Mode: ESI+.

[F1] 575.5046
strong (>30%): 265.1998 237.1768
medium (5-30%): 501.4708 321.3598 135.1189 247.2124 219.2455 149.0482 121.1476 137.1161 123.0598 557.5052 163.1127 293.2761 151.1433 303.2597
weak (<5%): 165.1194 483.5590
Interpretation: Tentative composition C37H67O4+. This scan alone may not settle the call. Some main peaks are unassigned, so the spectrum may be mixed. Elutes at 15.1 min.

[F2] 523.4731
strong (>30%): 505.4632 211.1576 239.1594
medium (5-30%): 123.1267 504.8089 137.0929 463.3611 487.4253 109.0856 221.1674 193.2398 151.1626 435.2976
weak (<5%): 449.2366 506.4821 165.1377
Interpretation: Tentative composition C33H63O4+. Some main peaks are unassigned, so the spectrum may be mixed. Elutes at 15.1 min.

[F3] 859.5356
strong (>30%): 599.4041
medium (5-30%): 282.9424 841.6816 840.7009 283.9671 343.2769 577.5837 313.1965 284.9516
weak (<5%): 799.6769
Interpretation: Tentative composition C45H80O13P+. This scan alone may not settle the call. Elutes at 15.2 min.

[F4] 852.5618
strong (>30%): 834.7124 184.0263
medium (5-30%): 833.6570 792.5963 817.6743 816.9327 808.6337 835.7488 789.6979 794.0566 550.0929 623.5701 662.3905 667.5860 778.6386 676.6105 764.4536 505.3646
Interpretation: Tentative composition C43H83NO13P+. Another ion of the same compound would help confirm this. Some main peaks are unassigned, so the spectrum may be mixed. Elutes at 15.2 min.

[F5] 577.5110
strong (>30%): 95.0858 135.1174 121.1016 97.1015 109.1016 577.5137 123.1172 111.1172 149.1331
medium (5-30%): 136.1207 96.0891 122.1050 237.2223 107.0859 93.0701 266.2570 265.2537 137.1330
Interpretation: Small ions: 149.1331 C11H17+, 137.1330 C10H17+, 135.1174 C10H15+, 123.1172 C9H15+, 121.1016 C9H13+, 111.1172 C8H15+, 109.1016 C8H13+, 107.0859 C8H11+, 97.1015 C7H13+, 95.0858 C7H11+, 93.0701 C7H9+. Elutes at 15.3 min.

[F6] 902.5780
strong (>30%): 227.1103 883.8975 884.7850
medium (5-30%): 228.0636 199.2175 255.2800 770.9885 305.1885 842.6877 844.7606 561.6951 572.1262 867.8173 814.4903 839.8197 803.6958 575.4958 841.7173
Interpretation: Tentative composition C47H85NO13P+. This scan alone may not settle the call. Elutes at 15.5 min.

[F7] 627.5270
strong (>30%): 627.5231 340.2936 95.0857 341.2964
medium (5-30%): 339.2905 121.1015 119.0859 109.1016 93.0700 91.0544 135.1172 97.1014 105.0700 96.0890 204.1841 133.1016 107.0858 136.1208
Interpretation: Small ions: 135.1172 C10H15+, 133.1016 C10H13+, 121.1015 C9H13+, 119.0859 C9H11+, 109.1016 C8H13+, 107.0858 C8H11+, 105.0700 C8H9+, 97.1014 C7H13+, 95.0857 C7H11+, 93.0700 C7H9+, 91.0544 C7H7+. Possible markers: 91.0544 (benzyl or tropylium). Elutes at 15.5 min.

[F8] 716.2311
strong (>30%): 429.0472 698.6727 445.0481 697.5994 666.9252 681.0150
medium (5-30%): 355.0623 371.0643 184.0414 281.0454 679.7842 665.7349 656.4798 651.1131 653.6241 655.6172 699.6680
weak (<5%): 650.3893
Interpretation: Reads as siloxane background ion. This scan alone may not settle the call. Elutes at 15.5 min.

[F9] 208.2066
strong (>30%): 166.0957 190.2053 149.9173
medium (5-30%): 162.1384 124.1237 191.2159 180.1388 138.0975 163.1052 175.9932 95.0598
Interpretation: Tentative composition C14H26N+. This scan alone may not settle the call. Some main peaks are unassigned, so the spectrum may be mixed. Elutes at 15.6 min.

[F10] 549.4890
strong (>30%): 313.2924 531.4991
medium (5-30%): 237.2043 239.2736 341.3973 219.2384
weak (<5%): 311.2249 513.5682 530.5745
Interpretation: Ion formula C35H65O4+; adduct and structure open. This scan alone may not settle the call. Some main peaks are unassigned, so the spectrum may be mixed. Elutes at 15.6 min.

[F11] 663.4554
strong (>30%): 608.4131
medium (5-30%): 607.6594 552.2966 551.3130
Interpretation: Ion formula C42H64O4P+; adduct and structure open. This scan alone may not settle the call. Elutes at 15.6 min.

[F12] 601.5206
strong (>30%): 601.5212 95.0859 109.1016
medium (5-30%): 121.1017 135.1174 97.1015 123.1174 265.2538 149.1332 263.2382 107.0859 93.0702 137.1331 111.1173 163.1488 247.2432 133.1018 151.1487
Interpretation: C39H69O4+; most likely C39H70O5 as [M+H-H2O]+. No structure assigned. Elutes at 15.6 min.
Peak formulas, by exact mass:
93.0702 C7H9+
95.0859 C7H11+
97.1015 C7H13+
107.0859 C8H11+
109.1016 C8H13+
111.1173 C8H15+
121.1017 C9H13+
123.1174 C9H15+
133.1018 C10H13+
135.1174 C10H15+
137.1331 C10H17+
149.1332 C11H17+
151.1487 C11H19+
163.1488 C12H19+
247.2432 C18H31+
263.2382 C18H31O+
265.2538 C18H33O+
601.5212 precursor

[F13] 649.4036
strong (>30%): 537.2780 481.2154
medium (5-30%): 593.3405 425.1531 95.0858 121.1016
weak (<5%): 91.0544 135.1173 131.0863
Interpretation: Mass differences fit C4H8 to 593.3405. Small ions: 121.1016 C9H13+, 95.0858 C7H11+. Ranked ion formulas (unconfirmed): C40H58O5P+ (100% of fragment height). Elutes at 15.6 min.

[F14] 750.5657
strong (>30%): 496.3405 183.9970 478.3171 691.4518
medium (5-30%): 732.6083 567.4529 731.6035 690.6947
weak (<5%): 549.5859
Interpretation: Tentative composition C40H81NO9P+. This scan alone may not settle the call. Elutes at 15.7 min.

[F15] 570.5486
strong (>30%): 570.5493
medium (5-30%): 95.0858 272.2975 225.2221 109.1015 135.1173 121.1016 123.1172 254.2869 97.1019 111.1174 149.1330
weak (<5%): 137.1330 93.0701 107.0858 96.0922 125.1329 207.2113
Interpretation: Small ions: 149.1330 C11H17+, 137.1330 C10H17+, 135.1173 C10H15+, 125.1329 C9H17+, 123.1172 C9H15+, 121.1016 C9H13+, 111.1174 C8H15+, 109.1015 C8H13+, 107.0858 C8H11+, 97.1019 C7H13+, 95.0858 C7H11+, 93.0701 C7H9+. Elutes at 15.7 min.

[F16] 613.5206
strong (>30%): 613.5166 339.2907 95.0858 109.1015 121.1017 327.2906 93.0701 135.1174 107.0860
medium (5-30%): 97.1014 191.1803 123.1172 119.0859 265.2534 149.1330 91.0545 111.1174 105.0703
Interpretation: Ranked ion formulas (unconfirmed): C40H69O4+ (100% of fragment height). If right, neutral C40H68O4, [M+H]+. Assuming C40H69O4+: peaks explained: 339.2907 C21H39O3+, 327.2906 C20H39O3+, 265.2534 C18H33O+, 191.1803 C14H23+, 149.1330 C11H17+, 135.1174 C10H15+, 123.1172 C9H15+, 121.1017 C9H13+, 119.0859 C9H11+, 111.1174 C8H15+, 109.1015 C8H13+, 107.0860 C8H11+, 105.0703 C8H9+, 97.1014 C7H13+, 95.0858 C7H11+, 93.0701 C7H9+, 91.0545 C7H7+. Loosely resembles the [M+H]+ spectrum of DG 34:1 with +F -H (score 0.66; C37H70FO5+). Elutes at 15.8 min.

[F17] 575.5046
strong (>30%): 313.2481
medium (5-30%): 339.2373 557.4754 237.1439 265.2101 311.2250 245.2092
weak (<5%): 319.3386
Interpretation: Ion formula C37H67O4+; adduct and structure open. This scan alone may not settle the call. Some main peaks are unassigned, so the spectrum may be mixed. Elutes at 15.8 min.

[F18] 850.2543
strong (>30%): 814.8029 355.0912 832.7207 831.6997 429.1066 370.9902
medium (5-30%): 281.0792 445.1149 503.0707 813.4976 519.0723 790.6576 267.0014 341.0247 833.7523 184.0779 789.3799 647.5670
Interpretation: Reads as siloxane background ion. This scan alone may not settle the call. Elutes at 16.0 min.

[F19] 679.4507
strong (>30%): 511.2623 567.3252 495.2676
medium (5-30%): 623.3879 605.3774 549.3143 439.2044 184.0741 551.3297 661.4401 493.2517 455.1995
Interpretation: C42H64O5P+; most likely C42H63O5P as [M+H]+. No structure assigned. This scan alone may not settle the call. Elutes at 16.1 min.
Ranked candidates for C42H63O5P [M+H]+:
12% CC(C)(C)c1ccc(OP(=O)(Oc2ccc(C(C)(C)C)cc2C(C)(C)C)Oc2ccc(C(C)(C)CO)cc2C(C)(C)C)c(C(C)(C)C)c1 (in silico)
3% CC(C)(C)c1ccc(OP(=O)(Oc2ccc(C(C)(C)C)cc2C(C)(C)C)Oc2ccc(C(C)(C)C)cc2C(C)(C)CO)c(C(C)(C)C)c1 (in silico)
85% other
Peak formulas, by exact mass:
439.2044 C26H32O4P+
455.1995 C26H32O5P+
493.2517 C30H38O4P+ (C12H26O lost)
495.2676 C30H40O4P+ (C12H24O lost)
511.2623 C30H40O5P+ (C12H24 lost)
549.3143 C34H46O4P+ (C8H18O lost)
551.3297 C34H48O4P+ (C8H16O lost)
567.3252 C34H48O5P+ (C8H16 lost)
605.3774 C38H54O4P+ (C4H10O lost)
623.3879 C38H56O5P+ (C4H8 lost)
661.4401 C42H62O4P+ (H2O lost)

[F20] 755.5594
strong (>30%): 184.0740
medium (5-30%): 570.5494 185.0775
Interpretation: Ranked ion formulas (unconfirmed): C45H75N2O7+ (96% of fragment height). Elutes at 16.1 min.

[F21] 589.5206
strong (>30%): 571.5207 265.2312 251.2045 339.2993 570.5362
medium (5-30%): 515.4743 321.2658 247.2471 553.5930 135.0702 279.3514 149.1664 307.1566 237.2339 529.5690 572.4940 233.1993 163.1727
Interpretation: Ion formula C38H69O4+; adduct and structure open. This scan alone may not settle the call. Some main peaks are unassigned, so the spectrum may be mixed. Elutes at 16.1 min.

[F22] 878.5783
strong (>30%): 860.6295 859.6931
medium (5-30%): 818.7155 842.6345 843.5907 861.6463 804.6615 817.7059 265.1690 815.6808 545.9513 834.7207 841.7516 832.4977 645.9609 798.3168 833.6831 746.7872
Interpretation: Tentative composition C45H85NO13P+. This scan alone may not settle the call. Some main peaks are unassigned, so the spectrum may be mixed. Elutes at 16.1 min.

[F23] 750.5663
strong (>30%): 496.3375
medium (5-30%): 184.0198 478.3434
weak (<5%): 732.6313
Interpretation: Tentative composition C40H81NO9P+. This scan alone may not settle the call. Elutes at 16.1 min.

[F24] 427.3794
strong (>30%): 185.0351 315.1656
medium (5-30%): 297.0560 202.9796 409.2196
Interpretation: Ion formula C26H51O4+; adduct and structure open. This scan alone may not settle the call. Some main peaks are unassigned, so the spectrum may be mixed. Elutes at 16.2 min.

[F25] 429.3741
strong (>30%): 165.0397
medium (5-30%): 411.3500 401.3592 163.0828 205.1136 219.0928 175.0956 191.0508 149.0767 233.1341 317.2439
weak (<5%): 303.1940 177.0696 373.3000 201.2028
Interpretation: Ion formula C29H49O2+; adduct and structure open. This scan alone may not settle the call. Some main peaks are unassigned, so the spectrum may be mixed. Elutes at 16.2 min.

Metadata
Sample origin: Homo sapiens
Acquired on: LTQ Orbitrap Velos
Strain: HEK293T-ACE2
Material: cells
Treatment: mock infection
Time: 24 h
Title: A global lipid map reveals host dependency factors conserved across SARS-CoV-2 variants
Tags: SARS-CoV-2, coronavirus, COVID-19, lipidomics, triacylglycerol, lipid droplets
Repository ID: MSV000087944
